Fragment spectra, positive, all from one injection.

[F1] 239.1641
mz:95.049 int:546 label:C6H7O+
mz:119.086 int:241 label:C9H11+
mz:135.117 int:373 label:C10H15+
mz:175.148 int:293 label:C13H19+
mz:179.107 int:334 label:C11H15O2+
mz:207.065 int:238
mz:207.102 int:384
mz:207.138 int:1000 label:C13H19O2+
mz:221.154 int:239 label:C14H21O2+
mz:239.164 int:483 label:precursor
Which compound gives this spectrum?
Likely formula C14H22O3 ([M+H]+, ion C14H23O3+). Retention 17.4 min.

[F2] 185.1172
mz:69.070 int:347 label:C5H9+
mz:83.086 int:328 label:C6H11+
mz:93.070 int:164 label:C7H9+
mz:107.086 int:302 label:C8H11+
mz:111.044 int:1000 label:C6H7O2+
mz:121.101 int:156 label:C9H13+
mz:125.096 int:184 label:C8H13O+
mz:149.133 int:380
mz:153.091 int:824 label:C9H13O2+
mz:167.143 int:262
What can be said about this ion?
Likely formula C10H16O3 ([M+H]+, ion C10H17O3+). Retention 17.4 min.

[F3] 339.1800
mz:187.112 int:340 label:C13H15O+
mz:229.122 int:317 label:C15H17O2+
mz:247.096 int:279
mz:247.133 int:310 label:C15H19O3+
mz:261.149 int:471 label:C16H21O3+
mz:279.122 int:293 label:C15H19O5+
mz:289.144 int:394 label:C17H21O4+
mz:289.180 int:1000
mz:307.154 int:359 label:C17H23O5+
mz:321.168 int:425
Best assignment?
Likely formula C18H26O6 ([M+H]+, ion C18H27O6+). Retention 17.4 min.

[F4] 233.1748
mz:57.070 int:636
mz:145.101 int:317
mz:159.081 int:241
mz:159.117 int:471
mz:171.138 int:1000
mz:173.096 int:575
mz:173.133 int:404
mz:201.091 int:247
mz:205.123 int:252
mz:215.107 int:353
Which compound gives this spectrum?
Likely formula C12H24O4 ([M+H]+, ion C12H25O4+). Retention 17.4 min.

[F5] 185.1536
mz:69.070 int:639 label:C5H9+
mz:83.086 int:502 label:C6H11+
mz:97.065 int:371 label:C6H9O+
mz:107.086 int:579 label:C8H11+
mz:111.044 int:1000
mz:121.101 int:370 label:C9H13+
mz:125.096 int:472 label:C8H13O+
mz:149.133 int:463 label:C11H17+
mz:153.091 int:814
mz:167.107 int:440
Identity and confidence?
Ion formula C11H21O2+; adduct and structure open. Retention 17.4 min.

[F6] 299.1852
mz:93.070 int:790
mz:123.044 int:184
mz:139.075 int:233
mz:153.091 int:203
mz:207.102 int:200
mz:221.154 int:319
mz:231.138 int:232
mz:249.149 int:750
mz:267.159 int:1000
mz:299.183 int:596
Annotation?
Mass differences fit CH4O to 267.159. Tentative formulas, best first: C16H27O5+ (80% of fragment height). Under C16H27O5+: fragment formulas: 267.159 C15H23O4+, 249.149 C15H21O3+, 231.138 C15H19O2+, 221.154 C14H21O2+, 153.091 C9H13O2+, 139.075 C8H11O2+, 123.044 C7H7O2+, 93.070 C7H9+. Retention 17.4 min.

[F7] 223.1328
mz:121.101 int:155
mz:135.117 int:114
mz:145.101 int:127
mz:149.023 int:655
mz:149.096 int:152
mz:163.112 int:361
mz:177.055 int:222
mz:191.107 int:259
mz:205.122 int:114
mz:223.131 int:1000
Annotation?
Mass differences fit H2O to 205.122, CH4O to 191.107, C2H4O2 to 163.112. Fragments with one fitting formula: 163.112 C11H15O+, 149.096 C10H13O+, 145.101 C11H13+, 135.117 C10H15+, 121.101 C9H13+. Retention 17.5 min.

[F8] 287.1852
mz:69.034 int:55 label:C4H5O+
mz:111.117 int:46 label:C8H15+
mz:113.060 int:1000 label:C6H9O2+
mz:209.154 int:49 label:C13H21O2+
mz:227.107 int:44
mz:237.149 int:54 label:C14H21O3+
mz:255.159 int:104 label:C14H23O4+
What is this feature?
Likely formula C15H26O5 ([M+H]+, ion C15H27O5+). Retention 17.5 min.

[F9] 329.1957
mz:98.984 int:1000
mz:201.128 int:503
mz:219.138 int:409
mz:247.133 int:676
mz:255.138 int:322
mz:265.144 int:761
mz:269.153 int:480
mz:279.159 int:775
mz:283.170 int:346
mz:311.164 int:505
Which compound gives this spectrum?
Likely calcium adduct ion: CaC12H32N3O3Na+. Retention 17.6 min.

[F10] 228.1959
mz:99.044 int:310 label:C5H7O2+
mz:130.159 int:1000 label:C8H20N+
mz:140.115 int:86
mz:168.110 int:61
mz:192.110 int:40
mz:228.196 int:371 label:precursor
Which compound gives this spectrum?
Best ion formula, uncertain: C13H26NO2+. The call may need more than this one scan. Retention 17.6 min.
Structure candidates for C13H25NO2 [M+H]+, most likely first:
  N-octyl-4-oxopentanamide, CCCCCCCCNC(=O)CCC(C)=O: 0.25
  not listed: 0.75

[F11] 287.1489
mz:111.117 int:359 label:C8H15+
mz:113.060 int:563 label:C6H9O2+
mz:115.039 int:309 label:C5H7O3+
mz:167.034 int:1000
mz:199.060 int:834 label:C9H11O5+
mz:209.154 int:337 label:C13H21O2+
mz:227.107 int:289
mz:237.149 int:294
mz:255.159 int:347
mz:269.153 int:282
Which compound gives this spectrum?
Likely formula C14H22O6 ([M+H]+, ion C14H23O6+). Retention 17.6 min.

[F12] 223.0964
mz:121.101 int:170 label:C9H13+
mz:145.101 int:145 label:C11H13+
mz:149.023 int:1000 label:C8H5O3+
mz:149.096 int:159 label:C10H13O+
mz:149.133 int:173
mz:163.075 int:144 label:C10H11O2+
mz:163.112 int:329
mz:177.055 int:331 label:C10H9O3+
mz:191.107 int:231
mz:223.097 int:479 label:precursor
Which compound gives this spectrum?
[M+H]+ of C12H14O4; a weak lead is Diethyl phthalate, CCOC(=O)c1ccccc1C(=O)OCC or something close to it. Retention 17.6 min.
Structure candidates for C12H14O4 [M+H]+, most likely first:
  Diethyl phthalate, CCOC(=O)c1ccccc1C(=O)OCC: 0.23
  not listed: 0.77

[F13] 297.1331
mz:173.060 int:382
mz:205.086 int:654 label:C12H13O3+
mz:205.122 int:449 label:C13H17O2+
mz:219.138 int:672 label:C14H19O2+
mz:221.117 int:437 label:C13H17O3+
mz:237.112 int:861 label:C13H17O4+
mz:237.149 int:446
mz:247.133 int:787
mz:265.144 int:1000
mz:279.159 int:519
What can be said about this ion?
Likely formula C15H20O6 ([M+H]+, ion C15H21O6+). Retention 17.6 min.

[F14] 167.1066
mz:79.054 int:110 label:C6H7+
mz:93.070 int:221 label:C7H9+
mz:107.086 int:591 label:C8H11+
mz:121.101 int:337 label:C9H13+
mz:135.044 int:643
mz:139.075 int:125 label:C8H11O2+
mz:139.112 int:214 label:C9H15O+
mz:149.096 int:236 label:C10H13O+
mz:149.132 int:139
mz:167.107 int:1000 label:precursor
What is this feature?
Likely formula C10H14O2 ([M+H]+, ion C10H15O2+). Retention 17.6 min.

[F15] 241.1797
mz:121.101 int:298 label:C9H13+
mz:135.117 int:302 label:C10H15+
mz:139.112 int:275 label:C9H15O+
mz:163.112 int:628 label:C11H15O+
mz:167.107 int:521 label:C10H15O2+
mz:177.164 int:345 label:C13H21+
mz:181.122 int:503 label:C11H17O2+
mz:191.107 int:481
mz:209.117 int:887
mz:227.128 int:1000
Identity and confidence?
Ion formula C14H25O3+; adduct and structure open. Retention 17.7 min.

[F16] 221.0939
mz:81.070 int:204 label:C6H9+
mz:107.086 int:1000 label:C8H11+
mz:125.096 int:233 label:C8H13O+
mz:143.086 int:493
mz:147.080 int:151
mz:153.091 int:203 label:C9H13O2+
mz:161.096 int:398
mz:189.068 int:167 label:C9H14ClO2+
mz:189.091 int:250
mz:207.078 int:636 label:C9H16ClO3+
Annotation?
Likely formula C10H17ClO3 ([M+H]+, ion C10H18ClO3+). Retention 17.7 min.
Structure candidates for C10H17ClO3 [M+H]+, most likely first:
  methyl 9-chloro-9-oxononanoate, COC(=O)CCCCCCCC(=O)Cl: 0.06
  COC(=O)CCCCCCC(=O)CCl (in silico): 0.05
  not listed: 0.89

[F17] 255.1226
mz:111.044 int:79 label:C6H7O2+
mz:115.039 int:303 label:C5H7O3+
mz:149.096 int:72 label:C10H13O+
mz:167.034 int:52 label:C8H7O4+
mz:167.107 int:196 label:C10H15O2+
mz:177.091 int:91 label:C11H13O2+
mz:195.102 int:1000 label:C11H15O3+
mz:223.097 int:199 label:C12H15O4+
mz:227.128 int:135 label:C12H19O4+
mz:255.123 int:54 label:precursor
What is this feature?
Likely formula C13H18O5 ([M+H]+, ion C13H19O5+). Retention 17.8 min.

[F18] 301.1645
mz:177.091 int:389
mz:187.148 int:1000 label:C14H19+
mz:191.107 int:399 label:C12H15O2+
mz:205.159 int:816 label:C14H21O+
mz:209.117 int:520 label:C12H17O3+
mz:223.169 int:389 label:C14H23O2+
mz:237.112 int:438 label:C13H17O4+
mz:237.185 int:636
mz:241.144 int:480 label:C13H21O4+
mz:286.047 int:407
What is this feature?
Likely formula C15H24O6 ([M+H]+, ion C15H25O6+). Retention 17.8 min.

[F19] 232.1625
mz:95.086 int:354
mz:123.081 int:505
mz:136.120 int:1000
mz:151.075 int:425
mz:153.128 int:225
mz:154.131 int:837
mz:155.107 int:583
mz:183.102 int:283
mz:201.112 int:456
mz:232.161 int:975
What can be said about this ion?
Not annotated. Retention 17.8 min.

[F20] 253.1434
mz:133.101 int:353 label:C10H13+
mz:147.117 int:381 label:C11H15+
mz:175.112 int:384 label:C12H15O+
mz:193.122 int:424 label:C12H17O2+
mz:193.159 int:378
mz:217.159 int:808
mz:221.117 int:511 label:C13H17O3+
mz:235.133 int:372 label:C14H19O3+
mz:235.169 int:1000
mz:253.143 int:624 label:precursor
Best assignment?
Likely formula C14H20O4 ([M+H]+, ion C14H21O4+). Retention 17.8 min.

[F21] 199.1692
mz:69.070 int:482 label:C5H9+
mz:83.086 int:254 label:C6H11+
mz:107.086 int:329 label:C8H11+
mz:111.117 int:454 label:C8H15+
mz:121.101 int:574 label:C9H13+
mz:125.096 int:244 label:C8H13O+
mz:139.112 int:557 label:C9H15O+
mz:149.133 int:233 label:C11H17+
mz:167.107 int:1000
mz:199.169 int:348 label:precursor
What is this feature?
Likely formula C12H22O2 ([M+H]+, ion C12H23O2+). Retention 17.8 min.

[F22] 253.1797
mz:133.101 int:435 label:C10H13+
mz:147.117 int:443 label:C11H15+
mz:175.112 int:442 label:C12H15O+
mz:179.107 int:391 label:C11H15O2+
mz:193.086 int:772
mz:193.123 int:618 label:C12H17O2+
mz:217.159 int:533 label:C15H21O+
mz:221.117 int:979
mz:235.169 int:1000 label:C15H23O2+
mz:253.180 int:629 label:precursor
Best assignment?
Likely formula C15H24O3 ([M+H]+, ion C15H25O3+). Retention 17.8 min.

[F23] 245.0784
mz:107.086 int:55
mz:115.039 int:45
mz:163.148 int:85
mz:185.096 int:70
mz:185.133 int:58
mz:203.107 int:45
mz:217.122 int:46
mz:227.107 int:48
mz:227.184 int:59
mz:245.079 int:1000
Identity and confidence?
Best ion formula, uncertain: C12H14NaO4+. This scan alone may not settle the call. Retention 17.9 min.

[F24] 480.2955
mz:149.023 int:46 label:C8H5O3+
mz:163.148 int:106 label:C12H19+
mz:173.133 int:44 label:C13H17+
mz:177.055 int:47 label:C10H9O3+
mz:180.175 int:103 label:C12H22N+
mz:181.159 int:57 label:C12H21O+
mz:219.754 int:54
mz:226.180 int:1000 label:C13H24NO2+
mz:258.206 int:217 label:C14H28NO3+
mz:259.190 int:137 label:C14H27O4+
What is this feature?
Best ion formula, uncertain: C26H42NO7+. Retention 17.9 min.

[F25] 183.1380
mz:81.070 int:790 label:C6H9+
mz:95.086 int:730 label:C7H11+
mz:105.034 int:1000
mz:109.101 int:339 label:C8H13+
mz:123.080 int:561 label:C8H11O+
mz:123.117 int:853 label:C9H15+
mz:137.133 int:570 label:C10H17+
mz:147.117 int:474 label:C11H15+
mz:165.128 int:504 label:C11H17O+
mz:183.138 int:818 label:precursor
Best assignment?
Likely formula C11H18O2 ([M+H]+, ion C11H19O2+). Retention 17.9 min.

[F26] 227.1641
mz:93.070 int:312 label:C7H9+
mz:107.086 int:597 label:C8H11+
mz:121.101 int:336 label:C9H13+
mz:135.081 int:571
mz:139.076 int:341 label:C8H11O2+
mz:149.133 int:553 label:C11H17+
mz:163.075 int:412
mz:167.107 int:1000 label:C10H15O2+
mz:181.178 int:349
mz:195.102 int:835
Which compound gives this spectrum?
Likely formula C13H22O3 ([M+H]+, ion C13H23O3+). Retention 17.9 min.

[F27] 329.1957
mz:98.984 int:286
mz:158.118 int:266
mz:159.122 int:180
mz:201.128 int:131 label:C14H17O+
mz:219.138 int:193 label:C14H19O2+
mz:237.149 int:597 label:C14H21O3+
mz:247.133 int:227 label:C15H19O3+
mz:265.144 int:1000 label:C15H21O4+
mz:269.153 int:135
mz:311.164 int:136
What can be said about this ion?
Likely formula C17H28O6 ([M+H]+, ion C17H29O6+). Retention 17.9 min.

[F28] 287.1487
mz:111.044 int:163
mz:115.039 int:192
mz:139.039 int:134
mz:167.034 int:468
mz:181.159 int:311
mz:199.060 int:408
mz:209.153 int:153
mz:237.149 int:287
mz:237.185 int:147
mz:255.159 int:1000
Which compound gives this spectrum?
Likely formula C14H22O6 ([M+H]+, ion C14H23O6+). Retention 18.0 min.

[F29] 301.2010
mz:121.101 int:264 label:C9H13+
mz:149.096 int:286 label:C10H13O+
mz:177.091 int:292
mz:181.159 int:249 label:C12H21O+
mz:187.148 int:326 label:C14H19+
mz:191.106 int:250
mz:205.159 int:268 label:C14H21O+
mz:223.169 int:308 label:C14H23O2+
mz:251.164 int:456 label:C15H23O3+
mz:269.175 int:1000 label:C15H25O4+
What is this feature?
Likely formula C16H28O5 ([M+H]+, ion C16H29O5+). Retention 18.0 min.

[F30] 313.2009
mz:133.101 int:141 label:C10H13+
mz:137.060 int:179 label:C8H9O2+
mz:137.096 int:224 label:C9H13O+
mz:161.096 int:158 label:C11H13O+
mz:217.159 int:224 label:C15H21O+
mz:235.170 int:440 label:C15H23O2+
mz:245.154 int:267 label:C16H21O2+
mz:263.164 int:1000 label:C16H23O3+
mz:281.138 int:141
mz:281.175 int:413 label:C16H25O4+
What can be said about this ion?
Likely formula C17H28O5 ([M+H]+, ion C17H29O5+). Retention 18.1 min.

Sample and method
Listed for the study as a whole: Synechococcus, environmental samples
Instrument: Q Exactive HF
Preparation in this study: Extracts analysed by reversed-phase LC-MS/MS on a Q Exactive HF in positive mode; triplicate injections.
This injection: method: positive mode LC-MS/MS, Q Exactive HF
Data set: DOM Interlab-LCMS 2021 - Lab24
Accession: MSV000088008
